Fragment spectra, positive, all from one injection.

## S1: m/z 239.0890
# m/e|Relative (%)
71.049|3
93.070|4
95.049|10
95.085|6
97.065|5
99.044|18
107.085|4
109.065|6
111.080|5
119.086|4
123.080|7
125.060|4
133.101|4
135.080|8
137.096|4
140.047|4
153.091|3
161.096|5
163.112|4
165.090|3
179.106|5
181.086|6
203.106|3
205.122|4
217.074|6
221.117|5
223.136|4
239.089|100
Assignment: Ion C10H16NaO5+, likely [M+Na]+ of C10H16O5; structure open. Confidence 0.82. Retention time: 2.2 min.
Assigned peaks: m/z 239.089 C10H16NaO5+ (precursor) | m/z 181.086 C10H13O3+ (loss of H3NaO2) | m/z 165.090 C10H13O2+ (loss of H3NaO3) | m/z 153.091 C9H13O2+ (loss of CH3NaO3) | m/z 137.096 C9H13O+ (loss of CH3NaO4) | m/z 125.060 C7H9O2+ (loss of C3H7NaO3) | m/z 119.086 C9H11+ (loss of CH5NaO5) | m/z 111.080 C7H11O+ (loss of C3H5NaO4) | m/z 109.065 C7H9O+ (loss of C3H7NaO4) | m/z 107.085 C8H11+ (loss of C2H5NaO5) | m/z 99.044 C5H7O2+ (loss of C5H9NaO3) | m/z 97.065 C6H9O+ (loss of C4H7NaO4) | m/z 95.085 C7H11+ (loss of C3H5NaO5) | m/z 95.049 C6H7O+ (loss of C4H9NaO4) | m/z 93.070 C7H9+ (loss of C3H7NaO5) | m/z 71.049 C4H7O+ (loss of C6H9NaO4)

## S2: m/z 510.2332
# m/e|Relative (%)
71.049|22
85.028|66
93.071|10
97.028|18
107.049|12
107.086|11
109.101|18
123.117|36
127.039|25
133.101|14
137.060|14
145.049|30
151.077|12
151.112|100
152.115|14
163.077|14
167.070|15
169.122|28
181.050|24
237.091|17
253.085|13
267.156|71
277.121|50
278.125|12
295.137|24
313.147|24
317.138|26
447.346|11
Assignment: Ion C25H36NO10+, likely [M+NH4]+ of C25H32O10; structure open. A better scan would help confirm this. Confidence 0.88. Retention time: 2.2 min.
Assigned peaks: m/z 317.138 C18H21O5+ (loss of C7H15NO5) | m/z 313.147 C12H25O9+ (loss of C13H11NO) | m/z 295.137 C12H23O8+ | m/z 277.121 C19H17O2+ | m/z 253.085 C16H13O3+ | m/z 237.091 C16H13O2+ | m/z 181.050 C9H9O4+ | m/z 169.122 C10H17O2+ | m/z 167.070 C9H11O3+ | m/z 151.112 C10H15O+ | m/z 145.049 C6H9O4+ | m/z 137.060 C8H9O2+ | m/z 133.101 C10H13+ | m/z 127.039 C6H7O3+ | m/z 123.117 C9H15+ | m/z 109.101 C8H13+ | m/z 107.086 C8H11+ | m/z 107.049 C7H7O+ | m/z 97.028 C5H5O2+ | m/z 93.071 C7H9+ | m/z 85.028 C4H5O2+ | m/z 71.049 C4H7O+

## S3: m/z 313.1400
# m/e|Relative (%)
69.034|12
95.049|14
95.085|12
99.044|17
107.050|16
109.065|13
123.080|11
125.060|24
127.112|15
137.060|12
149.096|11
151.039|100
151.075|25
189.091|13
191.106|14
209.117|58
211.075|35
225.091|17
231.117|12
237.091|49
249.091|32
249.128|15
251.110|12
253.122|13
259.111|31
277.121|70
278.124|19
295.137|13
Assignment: Ion C19H21O4+, likely [M+H]+ of C19H20O4; structure open. Confidence 0.73. Retention time: 2.2 min.
Assigned peaks: m/z 277.121 C19H17O2+ (loss of 2 H2O) | m/z 259.111 C19H15O+ (loss of 3 H2O) | m/z 253.122 C17H17O2+ (loss of C2H4O2) | m/z 249.128 C18H17O+ (loss of CH2O2 + H2O) | m/z 249.091 C17H13O2+ (loss of C2H8O2) | m/z 237.091 C16H13O2+ (loss of C3H8O2) | m/z 231.117 C18H15+ (loss of CH6O4) | m/z 225.091 C15H13O2+ (loss of C4H8O2) | m/z 211.075 C14H11O2+ (loss of C5H10O2) | m/z 209.117 C12H17O3+ (loss of C7H4O) | m/z 191.106 C12H15O2+ (loss of C7H6O2) | m/z 189.091 C12H13O2+ (loss of C7H8O2) | m/z 151.075 C9H11O2+ (loss of C10H10O2) | m/z 151.039 C8H7O3+ (loss of C11H14O) | m/z 137.060 C8H9O2+ (loss of C11H12O2) | m/z 127.112 C8H15O+ (loss of C11H6O3) | m/z 125.060 C7H9O2+ (loss of C12H12O2) | m/z 109.065 C7H9O+ | m/z 107.050 C7H7O+ | m/z 99.044 C5H7O2+ | m/z 95.085 C7H11+ | m/z 95.049 C6H7O+ | m/z 69.034 C4H5O+

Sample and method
Species: Homo sapiens
Acquired on: Q Exactive
Preparation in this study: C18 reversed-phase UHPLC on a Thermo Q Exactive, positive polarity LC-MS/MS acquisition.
Material: feces
Method: C18 RP-UHPLC, positive mode, Q Exactive
Study: ONR HumanStudy
Tags: Sleep
